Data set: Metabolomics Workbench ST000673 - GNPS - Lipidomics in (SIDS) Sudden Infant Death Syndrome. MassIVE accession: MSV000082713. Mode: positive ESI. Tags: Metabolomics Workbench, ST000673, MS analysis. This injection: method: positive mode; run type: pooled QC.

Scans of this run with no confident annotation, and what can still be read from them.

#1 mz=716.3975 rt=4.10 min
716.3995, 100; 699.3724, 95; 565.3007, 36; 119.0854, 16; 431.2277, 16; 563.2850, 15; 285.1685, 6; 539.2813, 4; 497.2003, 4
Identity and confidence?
Losses from the precursor: NH3 to 699.3724. Small ions: 119.0854 C9H11+. Formula candidates: C37H59NNaO11+, score 0.36.

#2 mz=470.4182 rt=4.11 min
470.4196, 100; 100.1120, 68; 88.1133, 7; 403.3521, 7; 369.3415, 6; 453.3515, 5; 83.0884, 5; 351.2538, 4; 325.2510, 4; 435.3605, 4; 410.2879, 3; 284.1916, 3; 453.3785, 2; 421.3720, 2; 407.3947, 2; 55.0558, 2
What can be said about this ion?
The ion is C28H56NO4+. A better scan would help confirm this.
Annotated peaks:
m/z 470.4196 C28H56NO4+ (precursor)
m/z 100.1120 C6H14N+

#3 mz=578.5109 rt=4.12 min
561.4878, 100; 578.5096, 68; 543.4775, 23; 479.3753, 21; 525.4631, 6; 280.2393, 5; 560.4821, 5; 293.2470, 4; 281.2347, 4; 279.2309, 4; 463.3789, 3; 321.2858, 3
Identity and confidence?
Losses from the precursor: NH3 to 561.4878, H2O + NH3 to 543.4775. Formula candidates: C36H68NO4+, score 0.36.

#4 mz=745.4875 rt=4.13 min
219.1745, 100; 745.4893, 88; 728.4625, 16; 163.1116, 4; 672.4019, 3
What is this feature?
[M+NH4]+ of C44H61N3O6; best candidate, uncertain: CC(C)(C)c1cc(Cn2c(=O)n(Cc3cc(C(C)(C)C)c(O)c(C(C)(C)C)c3)c(=O)n(Cc3cc(C(C)(C)C)c(O)c(C(C)(C)C)c3)c2=O)ccc1O. Likely class: Benzene and substituted derivatives.
Annotated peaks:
m/z 745.4893 C44H65N4O6+ (precursor)
m/z 728.4625 C44H62N3O6+ (loss of NH3)
m/z 219.1745 C15H23O+
m/z 163.1116 C11H15O+
Structure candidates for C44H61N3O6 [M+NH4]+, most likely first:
CC(C)(C)c1cc(Cn2c(=O)n(Cc3cc(C(C)(C)C)c(O)c(C(C)(C)C)c3)c(=O)n(Cc3cc(C(C)(C)C)c(O)c(C(C)(C)C)c3)c2=O)ccc1O: 0.67
not listed: 0.33

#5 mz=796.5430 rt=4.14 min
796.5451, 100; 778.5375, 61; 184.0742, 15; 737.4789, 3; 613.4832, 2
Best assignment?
Ion C44H79NO9P+, likely [M+H]+ of C44H78NO9P; structure open.
Annotated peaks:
m/z 796.5451 C44H79NO9P+ (precursor)
m/z 778.5375 C44H77NO8P+ (loss of H2O)
m/z 737.4789 C41H70O9P+ (loss of C3H9N)
m/z 184.0742 C5H15NO4P+

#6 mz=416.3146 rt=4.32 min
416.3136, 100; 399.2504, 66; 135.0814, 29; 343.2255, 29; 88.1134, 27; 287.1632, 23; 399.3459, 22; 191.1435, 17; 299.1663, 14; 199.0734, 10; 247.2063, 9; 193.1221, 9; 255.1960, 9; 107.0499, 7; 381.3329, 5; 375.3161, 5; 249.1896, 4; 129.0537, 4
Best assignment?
Small ions: 135.0814 C9H11O+, 107.0499 C7H7O+.

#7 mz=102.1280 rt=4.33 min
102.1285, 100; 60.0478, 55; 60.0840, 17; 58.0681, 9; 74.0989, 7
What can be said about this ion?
Best ion formula, uncertain: C6H16N+.

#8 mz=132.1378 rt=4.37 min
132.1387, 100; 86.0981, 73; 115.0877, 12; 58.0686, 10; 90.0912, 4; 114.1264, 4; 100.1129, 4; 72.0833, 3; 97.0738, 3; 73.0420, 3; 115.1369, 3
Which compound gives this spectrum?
Best ion formula, uncertain: C7H18NO+. The call may need more than this one scan.

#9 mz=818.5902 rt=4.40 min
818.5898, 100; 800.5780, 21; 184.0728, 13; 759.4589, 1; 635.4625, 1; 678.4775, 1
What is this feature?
Ion C44H85NO10P+, likely [M+H]+ of C44H84NO10P; structure open. Likely class: Glycerophospholipids. A better scan would help confirm this.
Annotated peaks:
m/z 818.5898 C44H85NO10P+ (precursor)
m/z 800.5780 C44H83NO9P+ (loss of H2O)
m/z 635.4625 C34H68O8P+
m/z 184.0728 C5H15NO4P+

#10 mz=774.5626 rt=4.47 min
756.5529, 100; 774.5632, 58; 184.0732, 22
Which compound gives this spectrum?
Likely the lipid PC 34:2;O (C42H80NO9P, [M+H]+).
Annotated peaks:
m/z 774.5632 C42H81NO9P+ (precursor)
m/z 756.5529 C42H79NO8P+ (loss of H2O)
m/z 184.0732 C5H15NO4P+

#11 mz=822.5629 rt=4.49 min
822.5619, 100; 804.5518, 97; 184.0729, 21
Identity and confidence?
Likely the lipid PC 38:6;O (C46H80NO9P, [M+H]+). A better scan would help confirm this.
Annotated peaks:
m/z 822.5619 C46H81NO9P+ (precursor)
m/z 804.5518 C46H79NO8P+ (loss of H2O)
m/z 184.0729 C5H15NO4P+

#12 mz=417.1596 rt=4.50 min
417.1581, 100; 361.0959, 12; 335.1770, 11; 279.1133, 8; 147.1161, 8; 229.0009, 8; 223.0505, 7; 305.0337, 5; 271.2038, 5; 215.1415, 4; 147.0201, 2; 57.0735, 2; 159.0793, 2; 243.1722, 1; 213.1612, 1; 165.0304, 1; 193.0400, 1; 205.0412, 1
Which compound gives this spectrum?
Tentatively CC(C)(C)c1ccc(OP2OCC3(COP(O)OC3)CO2)c(C(C)(C)C)c1 or a related isomer (C19H30O6P2, [M+H]+).
Annotated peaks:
m/z 417.1581 C19H31O6P2+ (precursor)
m/z 361.0959 C15H23O6P2+ (loss of C4H8)
m/z 335.1770 C19H28O3P+ (loss of H3O3P)
m/z 305.0337 C11H15O6P2+
m/z 223.0505 C4H17O6P2+
m/z 193.0400 C3H15O5P2+
m/z 147.1161 C11H15+
m/z 147.0201 C5H8O3P+
Structure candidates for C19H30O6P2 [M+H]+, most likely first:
CC(C)(C)c1ccc(OP2OCC3(COP(O)OC3)CO2)c(C(C)(C)C)c1: 0.46
not listed: 0.54

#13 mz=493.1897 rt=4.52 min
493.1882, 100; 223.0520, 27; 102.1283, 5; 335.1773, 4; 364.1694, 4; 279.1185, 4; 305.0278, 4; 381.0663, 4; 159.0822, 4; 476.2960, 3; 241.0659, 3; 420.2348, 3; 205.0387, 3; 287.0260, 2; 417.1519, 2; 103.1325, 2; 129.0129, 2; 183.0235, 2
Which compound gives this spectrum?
Small ions: 102.1283 C6H16N+.

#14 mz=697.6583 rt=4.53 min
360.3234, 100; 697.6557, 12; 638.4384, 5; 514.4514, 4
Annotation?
Best ion formula, uncertain: C44H86N2NaO2+.
Annotated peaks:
m/z 697.6557 C44H86N2NaO2+ (precursor)
m/z 360.3234 C22H43NNaO+

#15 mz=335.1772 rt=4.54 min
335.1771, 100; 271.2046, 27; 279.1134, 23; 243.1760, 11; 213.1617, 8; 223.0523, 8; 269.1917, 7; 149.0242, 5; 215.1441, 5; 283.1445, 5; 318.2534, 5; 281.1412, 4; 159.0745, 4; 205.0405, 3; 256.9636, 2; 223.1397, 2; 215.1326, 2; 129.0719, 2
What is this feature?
Best ion formula, uncertain: C19H28O3P+. May be an in-source fragment.

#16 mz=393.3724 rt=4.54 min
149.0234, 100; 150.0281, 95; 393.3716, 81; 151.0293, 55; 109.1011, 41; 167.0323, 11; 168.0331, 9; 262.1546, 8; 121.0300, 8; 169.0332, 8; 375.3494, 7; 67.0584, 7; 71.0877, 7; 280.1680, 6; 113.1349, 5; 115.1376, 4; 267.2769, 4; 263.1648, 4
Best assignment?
Best ion formula, uncertain: C26H49O2+. This ion alone may not settle the call.

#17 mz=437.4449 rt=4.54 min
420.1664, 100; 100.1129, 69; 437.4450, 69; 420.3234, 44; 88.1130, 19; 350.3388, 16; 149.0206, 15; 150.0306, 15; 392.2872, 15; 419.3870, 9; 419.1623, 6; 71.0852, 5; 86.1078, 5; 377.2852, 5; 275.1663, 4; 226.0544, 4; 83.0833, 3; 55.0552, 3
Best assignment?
Best ion formula, uncertain: C28H57N2O+.

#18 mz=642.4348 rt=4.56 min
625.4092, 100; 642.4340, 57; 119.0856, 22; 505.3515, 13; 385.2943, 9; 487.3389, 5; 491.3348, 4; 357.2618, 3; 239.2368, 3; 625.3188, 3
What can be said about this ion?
Losses from the precursor: NH3 to 625.4092. Small ions: 119.0856 C9H11+.

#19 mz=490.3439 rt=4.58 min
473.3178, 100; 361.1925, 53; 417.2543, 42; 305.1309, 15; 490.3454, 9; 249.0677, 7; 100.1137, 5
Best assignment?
Best ion formula, uncertain: C29H49NO3P+.
Annotated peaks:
m/z 490.3454 C29H49NO3P+ (precursor)
m/z 473.3178 C29H46O3P+ (loss of NH3)
m/z 417.2543 C25H38O3P+ (loss of C4H11N)
m/z 361.1925 C21H30O3P+
m/z 305.1309 C17H22O3P+
m/z 249.0677 C13H14O3P+
Structure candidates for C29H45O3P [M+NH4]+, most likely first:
bis(2,4-ditert-butylphenyl) methyl phosphite, COP(Oc1ccc(C(C)(C)C)cc1C(C)(C)C)Oc1ccc(C(C)(C)C)cc1C(C)(C)C: 0.30
CC(C)(C)c1ccc(OP(C)(=O)Oc2ccc(C(C)(C)C)cc2C(C)(C)C)c(C(C)(C)C)c1: 0.11
not listed: 0.59

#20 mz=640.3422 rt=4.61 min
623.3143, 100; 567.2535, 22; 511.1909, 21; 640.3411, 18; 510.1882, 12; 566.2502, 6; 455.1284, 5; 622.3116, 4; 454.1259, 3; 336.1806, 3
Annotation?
Formula candidates: C35H50N3O6S+, score 0.13.

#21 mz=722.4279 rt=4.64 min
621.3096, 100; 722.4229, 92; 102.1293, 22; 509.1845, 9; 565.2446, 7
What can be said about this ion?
Formula candidates: C33H65NNaO14+, score 0.10.

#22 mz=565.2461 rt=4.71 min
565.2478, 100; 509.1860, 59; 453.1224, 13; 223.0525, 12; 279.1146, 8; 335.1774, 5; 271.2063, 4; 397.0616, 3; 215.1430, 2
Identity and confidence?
Best ion formula, uncertain: C29H43O7P2+.
Annotated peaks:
m/z 565.2478 C29H43O7P2+ (precursor)
m/z 509.1860 C25H35O7P2+ (loss of C4H8)
m/z 453.1224 C21H27O7P2+
m/z 397.0616 C17H19O7P2+
m/z 335.1774 C19H28O3P+
m/z 279.1146 C15H20O3P+
m/z 271.2063 C19H27O+
m/z 223.0525 C11H12O3P+

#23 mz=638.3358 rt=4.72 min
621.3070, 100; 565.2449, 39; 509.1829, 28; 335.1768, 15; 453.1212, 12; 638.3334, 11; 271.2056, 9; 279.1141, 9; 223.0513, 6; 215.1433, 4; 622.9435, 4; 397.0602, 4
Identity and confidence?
Best ion formula, uncertain: C33H54NO7P2+.

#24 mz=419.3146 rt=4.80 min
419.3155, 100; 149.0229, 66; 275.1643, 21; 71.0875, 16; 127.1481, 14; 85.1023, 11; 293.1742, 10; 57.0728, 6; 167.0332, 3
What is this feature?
[M+H]+ of C26H42O4; probably Diisononyl phthalate, CC(C)CCCCCCOC(=O)c1ccccc1C(=O)OCCCCCCC(C)C or a near isomer. Likely class: Benzene and substituted derivatives.
Annotated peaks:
m/z 419.3155 C26H43O4+ (precursor)
m/z 293.1742 C17H25O4+
m/z 275.1643 C17H23O3+
m/z 167.0332 C8H7O4+
m/z 149.0229 C8H5O3+
m/z 127.1481 C9H19+
Structure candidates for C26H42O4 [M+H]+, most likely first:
Diisononyl phthalate, CC(C)CCCCCCOC(=O)c1ccccc1C(=O)OCCCCCCC(C)C: 0.38
Bis(3,5,5-trimethylhexyl) phthalate, CC(CCOC(=O)c1ccccc1C(=O)OCCC(C)CC(C)(C)C)CC(C)(C)C: 0.08
not listed: 0.54

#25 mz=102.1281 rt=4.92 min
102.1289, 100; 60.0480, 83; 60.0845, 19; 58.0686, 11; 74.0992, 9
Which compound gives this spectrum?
Best ion formula, uncertain: C6H16N+.
